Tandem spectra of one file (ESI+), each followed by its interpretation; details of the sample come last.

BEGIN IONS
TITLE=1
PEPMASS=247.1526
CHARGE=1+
67.0540 157 C5H7+
83.0850 33
93.0691 34
95.0849 62 C7H11+
97.1006 39
109.1006 543 C8H13+
119.0848 185 C9H11+
125.0954 70 C8H13O+
137.0954 199 C9H13O+
147.0795 35
155.1057 552 C9H15O2+
165.0901 108 C10H13O2+
173.1162 999 C9H17O3+
183.1006 266 C10H15O3+
187.1318 63 C10H19O3+
201.1256 32
215.1263 63 C11H19O4+
229.1208 49
END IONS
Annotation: [M+H]+ of C12H22O5; a weak lead is dimethyl 2-hydroxydecanedioate, COC(=O)CCCCCCCC(O)C(=O)OC or something close to it. Confidence 0.51. RT 428 s.
Ranked candidates for C12H22O5 [M+H]+: 0.35 dimethyl 2-hydroxydecanedioate, COC(=O)CCCCCCCC(O)C(=O)OC | 0.65 not listed

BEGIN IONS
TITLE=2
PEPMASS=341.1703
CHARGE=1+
55.0542 76 C4H7+
57.0335 94 C3H5O+
57.0699 154 C4H9+
73.0645 69 C4H9O+
81.0694 149 C6H9+
89.0591 999 C4H9O2+
95.0849 83 C7H11+
97.0642 89 C6H9O+
99.0435 68 C5H7O2+
99.0799 364 C6H11O+
101.0955 101 C6H13O+
107.0849 88 C8H11+
109.0642 91 C7H9O+
109.1007 70 C8H13+
121.1005 76 C9H13+
123.0798 76 C8H11O+
139.0148 295 C3H8O4P+
145.1215 403 C8H17O2+
END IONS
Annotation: Best ion formula, uncertain: C14H30O7P+. Confidence 0.75. RT 414 s.

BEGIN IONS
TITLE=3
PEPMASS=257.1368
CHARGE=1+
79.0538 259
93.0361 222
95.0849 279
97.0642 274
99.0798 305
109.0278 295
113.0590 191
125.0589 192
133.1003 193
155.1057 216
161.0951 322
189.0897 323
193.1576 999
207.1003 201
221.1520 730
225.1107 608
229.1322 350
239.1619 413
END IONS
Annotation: Precursor loses CH4O to 225.1107, C6H10O5 to 95.0849. Small ions: 155.1057 C9H15O2+, 133.1003 C10H13+, 125.0589 C7H9O2+, 113.0590 C6H9O2+, 109.0278 C6H5O2+, 99.0798 C6H11O+, 97.0642 C6H9O+, 95.0849 C7H11+, 79.0538 C6H7+. No formula scored well. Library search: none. RT 403 s.

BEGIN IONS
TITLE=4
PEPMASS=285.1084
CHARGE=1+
67.0539 437 C5H7+
81.0694 876 C6H9+
85.0644 500 C5H9O+
93.0694 717 C7H9+
95.0485 466 C6H7O+
95.0850 951 C7H11+
107.0849 787 C8H11+
109.1005 999 C8H13+
113.0953 700 C7H13O+
119.0848 722 C9H11+
121.1004 539 C9H13+
133.1004 940 C10H13+
135.1162 498 C10H15+
137.0953 475 C9H13O+
151.1109 569 C10H15O+
249.1464 556
249.1836 834
267.1959 501
END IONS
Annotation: [M+K]+ of C12H22O5; a weak lead is dimethyl 2-hydroxydecanedioate, COC(=O)CCCCCCCC(O)C(=O)OC or something close to it. This ion alone may not settle the call. Confidence 0.51. RT 428 s.

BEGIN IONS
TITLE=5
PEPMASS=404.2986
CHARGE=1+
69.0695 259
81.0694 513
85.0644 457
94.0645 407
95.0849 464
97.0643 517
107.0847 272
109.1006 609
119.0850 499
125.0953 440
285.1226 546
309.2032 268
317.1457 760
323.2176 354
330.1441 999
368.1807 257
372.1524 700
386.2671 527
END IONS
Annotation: Small ions: 125.0953 C8H13O+, 119.0850 C9H11+, 109.1006 C8H13+, 107.0847 C8H11+, 97.0643 C6H9O+, 95.0849 C7H11+, 94.0645 C6H8N+, 85.0644 C5H9O+, 81.0694 C6H9+, 69.0695 C5H9+. No formula scored well. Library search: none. RT 410 s.

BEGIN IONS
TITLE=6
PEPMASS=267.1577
81.0694 241 C6H9+
93.0693 293 C7H9+
95.0849 205 C7H11+
99.0435 242 C5H7O2+
101.0591 621 C5H9O2+
121.1005 785 C9H13+
129.0538 240 C6H9O3+
139.1110 254 C9H15O+
145.1004 176 C11H13+
151.1219 190
171.1158 235 C13H15+
189.1263 299 C13H17O+
191.1055 565 C12H15O2+
207.1367 329 C13H19O2+
231.1365 323 C15H19O2+
249.1468 569 C15H21O3+
249.2310 999
267.1559 353 C15H23O4+ (precursor)
END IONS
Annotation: Composition C15H23O4+; not identified further. Confidence 1.00. RT 429 s.

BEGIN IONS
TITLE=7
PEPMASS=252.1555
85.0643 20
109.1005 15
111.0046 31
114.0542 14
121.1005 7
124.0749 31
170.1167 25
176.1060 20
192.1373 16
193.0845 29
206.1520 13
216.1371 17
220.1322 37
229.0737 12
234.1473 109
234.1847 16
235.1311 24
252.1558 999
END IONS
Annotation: Best ion formula, uncertain: C12H23NNaO3+. RT 419 s.

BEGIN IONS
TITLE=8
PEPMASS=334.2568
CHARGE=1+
72.0379 493
72.0424 468
81.0691 61 C6H9+
95.0849 71 C7H11+
99.0796 104 C6H11O+
101.0590 72 C5H9O2+
113.0954 69 C7H13O+
123.0792 69 C8H11O+
129.0541 75 C6H9O3+
155.1051 64 C9H15O2+
165.0900 125 C10H13O2+
193.1575 530
221.1522 999 C14H21O2+
239.1623 824 C14H23O3+
257.1723 120 C14H25O4+
289.2004 87
316.1911 73
316.2250 92
END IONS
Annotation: Best ion formula, uncertain: C17H36NO5+. This ion alone may not settle the call. Confidence 0.80. RT 404 s.

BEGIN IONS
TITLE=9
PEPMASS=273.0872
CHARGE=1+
90.9761 21
98.9836 73 H4O4P+
107.0486 40
115.0535 61 C9H7+
117.0691 150 C9H9+
135.0798 27
175.0145 702 C6H8O4P+
187.0144 726 C7H8O4P+
192.0724 21
197.0352 34
205.0247 35
215.0455 999 C9H12O4P+
273.0865 178 C12H18O5P+ (precursor)
END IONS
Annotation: Best ion formula, uncertain: C12H18O5P+. Confidence 0.78. RT 401 s.

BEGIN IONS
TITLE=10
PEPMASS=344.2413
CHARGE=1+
71.0488 77 C4H7O+
81.0693 74 C6H9+
89.0591 111
99.0434 338 C5H7O2+
109.0640 122 C7H9O+
109.1004 65 C8H13+
123.0796 78 C8H11O+
127.1109 231 C8H15O+
133.0851 94
155.1056 135 C9H15O2+
163.1107 91 C11H15O+
205.1211 566
211.1319 94 C12H19O3+
223.1315 999
273.1837 101 C18H25O2+
291.1935 522 C18H27O3+
309.1686 74
309.2037 720 C18H29O4+
END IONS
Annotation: Likely formula C18H30O5 ([M+NH4]+, ion C18H34NO5+). Confidence 0.91. RT 410 s.

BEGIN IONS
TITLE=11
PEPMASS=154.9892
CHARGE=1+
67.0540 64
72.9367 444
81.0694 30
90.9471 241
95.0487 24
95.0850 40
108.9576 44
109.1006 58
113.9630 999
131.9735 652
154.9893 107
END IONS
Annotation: Likely inorganic or metal-containing ion. Confidence 0.80. RT 431 s.

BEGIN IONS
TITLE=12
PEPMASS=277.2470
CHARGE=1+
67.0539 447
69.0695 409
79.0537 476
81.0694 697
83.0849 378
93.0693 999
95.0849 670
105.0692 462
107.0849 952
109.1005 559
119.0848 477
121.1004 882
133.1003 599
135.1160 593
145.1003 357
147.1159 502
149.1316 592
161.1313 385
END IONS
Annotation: Small ions: 69.0695 C5H9+, 67.0539 C5H7+. Tentative formulas, best first: C14H33N2O3+, score 0.42. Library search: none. RT 421 s.

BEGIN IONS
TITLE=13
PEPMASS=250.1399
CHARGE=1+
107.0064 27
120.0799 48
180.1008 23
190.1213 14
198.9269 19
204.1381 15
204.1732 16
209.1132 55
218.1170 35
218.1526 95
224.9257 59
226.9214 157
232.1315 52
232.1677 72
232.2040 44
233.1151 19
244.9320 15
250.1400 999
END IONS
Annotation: Best ion formula, uncertain: C12H21NNaO3+. This ion alone may not settle the call. RT 407 s.

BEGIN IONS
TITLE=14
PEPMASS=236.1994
149.1191 24
218.1890 999 C15H24N+
236.1989 253 C15H26NO+ (precursor)
END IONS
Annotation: Likely formula C15H25NO ([M+H]+, ion C15H26NO+). Confidence 0.90. RT 420 s.

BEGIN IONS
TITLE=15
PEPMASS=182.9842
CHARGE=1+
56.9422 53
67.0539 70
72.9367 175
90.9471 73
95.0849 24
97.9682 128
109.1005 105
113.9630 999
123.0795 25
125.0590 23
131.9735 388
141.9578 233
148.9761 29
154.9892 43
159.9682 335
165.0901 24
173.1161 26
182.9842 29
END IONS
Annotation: Likely inorganic or metal-containing ion. Confidence 0.80. RT 427 s.

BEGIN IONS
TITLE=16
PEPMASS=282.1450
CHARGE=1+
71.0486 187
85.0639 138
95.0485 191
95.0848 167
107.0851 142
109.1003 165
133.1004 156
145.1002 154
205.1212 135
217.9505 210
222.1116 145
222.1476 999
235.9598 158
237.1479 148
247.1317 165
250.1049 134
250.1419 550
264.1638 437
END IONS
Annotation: Small ions: 145.1002 C11H13+, 133.1004 C10H13+, 109.1003 C8H13+, 107.0851 C8H11+, 95.0848 C7H11+, 95.0485 C6H7O+, 85.0639 C5H9O+, 71.0486 C4H7O+. No formula scored well. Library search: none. RT 414 s.

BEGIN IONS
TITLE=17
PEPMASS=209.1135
71.0487 76 C4H7O+
93.0692 60 C7H9+
95.0849 95 C7H11+
107.0848 135 C8H11+
109.1005 159 C8H13+
121.1004 118 C9H13+
123.0797 49 C8H11O+
131.0846 54 C10H11+
133.1003 122 C10H13+
135.0796 116 C9H11O+
135.1159 99 C10H15+
149.0952 153 C10H13O+
149.1314 80
151.1109 85 C10H15O+
163.1469 94
173.1314 133
191.1413 317
209.1134 999 C10H18NaO3+ (precursor)
END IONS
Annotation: Likely formula C10H18O3 ([M+Na]+, ion C10H18NaO3+). Confidence 0.74. RT 406 s.

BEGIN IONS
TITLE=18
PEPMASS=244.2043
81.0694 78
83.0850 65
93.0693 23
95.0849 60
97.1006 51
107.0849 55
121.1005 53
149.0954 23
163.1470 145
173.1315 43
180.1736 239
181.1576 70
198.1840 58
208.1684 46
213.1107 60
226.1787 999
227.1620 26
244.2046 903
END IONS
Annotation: Small ions: 163.1470 C12H19+, 121.1005 C9H13+, 107.0849 C8H11+, 97.1006 C7H13+, 95.0849 C7H11+, 83.0850 C6H11+, 81.0694 C6H9+. No formula scored well. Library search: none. RT 416 s.

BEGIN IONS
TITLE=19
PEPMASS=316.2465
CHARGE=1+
67.0539 83 C5H7+
99.0800 71 C6H11O+
109.1006 336 C8H13+
125.0954 109 C8H13O+
130.1220 210 C7H16NO+
139.0746 88 C8H11O2+
152.1059 115 C9H14NO+
153.0901 106 C9H13O2+
156.1010 106 C8H14NO2+
170.1165 535 C9H16NO2+
184.1322 109 C10H18NO2+
200.1634 150 C11H22NO2+
202.1426 999 C10H20NO3+
229.1324 158
257.1269 400
263.1635 89
281.1729 70
298.2362 172 C17H32NO3+
END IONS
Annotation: Best ion formula, uncertain: C17H34NO4+. Confidence 0.82. RT 403 s.

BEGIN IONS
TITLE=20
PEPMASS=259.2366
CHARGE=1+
81.0695 259 C6H9+
95.0849 433 C7H11+
107.0850 244 C8H11+
109.1006 250 C8H13+
111.0435 271 C6H7O2+
121.1004 310 C9H13+
135.1160 199 C10H15+
161.1315 364
163.1107 327
179.1418 288
181.1213 398
191.1056 375
197.1522 253
200.1059 200
214.1788 999 C12H24NO2+
215.1631 275
227.1263 620
245.1371 380
END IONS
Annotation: Best ion formula, uncertain: C14H31N2O2+. This spectrum alone may not be enough to confirm it. Confidence 0.63. RT 413 s.

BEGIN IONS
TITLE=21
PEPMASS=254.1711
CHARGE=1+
81.0181 870
86.0959 352 C5H12N+
94.0258 553 C3H5NNaO+
95.0337 65
100.1115 136 C6H14N+
108.0413 137 C4H7NNaO+
122.0571 51 C5H9NNaO+
136.0726 145 C6H11NNaO+
150.0881 206 C7H13NNaO+
164.1036 218 C8H15NNaO+
178.1193 122 C9H17NNaO+
198.0791 47
207.1582 999
222.1453 310 C11H21NNaO2+
231.0540 37
236.1341 55
236.1605 275 C12H23NNaO2+
254.1705 850 C12H25NNaO3+ (precursor)
END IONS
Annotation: Best ion formula, uncertain: C12H25NNaO3+. Confidence 0.51. RT 419 s.

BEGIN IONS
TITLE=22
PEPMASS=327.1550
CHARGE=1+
73.0617 108
81.0693 134 C6H9+
85.0643 49 C5H9O+
89.0593 44 C4H9O2+
91.0536 35 C7H7+
93.0692 33 C7H9+
95.0486 44 C6H7O+
95.0849 97 C7H11+
97.0642 38 C6H9O+
107.0844 98 C8H11+
109.1004 119 C8H13+
119.0850 33 C9H11+
123.0794 92 C8H11O+
133.1004 37 C10H13+
141.1376 95
163.1102 38 C11H15O+
291.1942 94
327.1548 999 C15H28KO5+ (precursor)
END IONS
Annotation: Likely formula C15H28O5 ([M+K]+, ion C15H28KO5+). This ion alone may not settle the call. Confidence 0.85. RT 405 s.

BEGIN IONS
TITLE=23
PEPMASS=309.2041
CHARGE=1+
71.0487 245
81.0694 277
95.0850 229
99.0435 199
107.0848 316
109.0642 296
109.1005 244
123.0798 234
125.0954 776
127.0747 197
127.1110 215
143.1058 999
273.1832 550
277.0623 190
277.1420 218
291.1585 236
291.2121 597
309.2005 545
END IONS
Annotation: Precursor loses 2 H2O to 273.1832. Small ions: 143.1058 C8H15O2+, 127.1110 C8H15O+, 127.0747 C7H11O2+, 125.0954 C8H13O+, 123.0798 C8H11O+, 109.1005 C8H13+, 109.0642 C7H9O+, 107.0848 C8H11+, 99.0435 C5H7O2+, 95.0850 C7H11+, 81.0694 C6H9+, 71.0487 C4H7O+. No formula scored well. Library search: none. RT 400 s.

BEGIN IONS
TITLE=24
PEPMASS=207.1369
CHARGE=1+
84.9592 412
89.0591 273
105.0693 114 C8H9+
107.0849 111 C8H11+
109.0642 99 C7H9O+
119.0848 127 C9H11+
121.0640 511 C8H9O+
121.1003 113 C9H13+
137.0953 106 C9H13O+
143.9959 150
147.0795 137 C10H11O+
147.1160 257 C11H15+
149.0953 273 C10H13O+
161.0951 120 C11H13O+
161.1315 133 C12H17+
165.1264 384 C11H17O+
189.1262 437 C13H17O+
207.1365 999 C13H19O2+ (precursor)
END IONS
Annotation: Likely formula C13H18O2 ([M+H]+, ion C13H19O2+). Confidence 0.75. RT 430 s.
Ranked candidates for C13H18O2 [M+H]+: 0.07 4-Oxo-b-ionone, CC(=O)C=CC1=C(C)C(=O)CCC1(C)C | 0.06 CC1=CCC2(O1)C(C)=CC(=O)CC2(C)C | 0.05 3,5,5-trimethyl-4-[(E)-3-oxobut-1-enyl]cyclohex-3-en-1-one, CC(=O)C=CC1=C(C)CC(=O)CC1(C)C | 0.82 not listed

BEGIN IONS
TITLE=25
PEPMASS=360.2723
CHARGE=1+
60.0443 999 C2H6NO+
99.0798 50 C6H11O+
109.1006 64 C8H13+
116.0699 94 C5H10NO2+
125.0954 63 C8H13O+
139.1110 119 C9H15O+
142.1219 69 C8H16NO+
144.0647 142 C6H10NO3+
155.1057 119 C9H15O2+
158.0801 40
159.0643 58 C7H11O4+
160.1322 121 C8H18NO2+
173.1163 306 C9H17O3+
176.0908 86 C7H14NO4+
187.1317 91 C10H19O3+
196.1320 42 C11H18NO2+
232.1532 72 C11H22NO4+
360.2720 145 C19H38NO5+ (precursor)
END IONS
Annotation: Likely formula C19H37NO5 ([M+H]+, ion C19H38NO5+). Confidence 0.83. RT 425 s.

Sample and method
Listed for the study as a whole: environmental samples, Synechococcus
Instrument: Q Exactive Plus
Preparation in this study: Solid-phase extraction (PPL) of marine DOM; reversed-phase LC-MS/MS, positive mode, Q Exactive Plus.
Material: algal extract
Method: positive mode MS2, Q Exactive Plus
Dataset: DOM Inter-Laboratory-LCMS-2021-Lab030
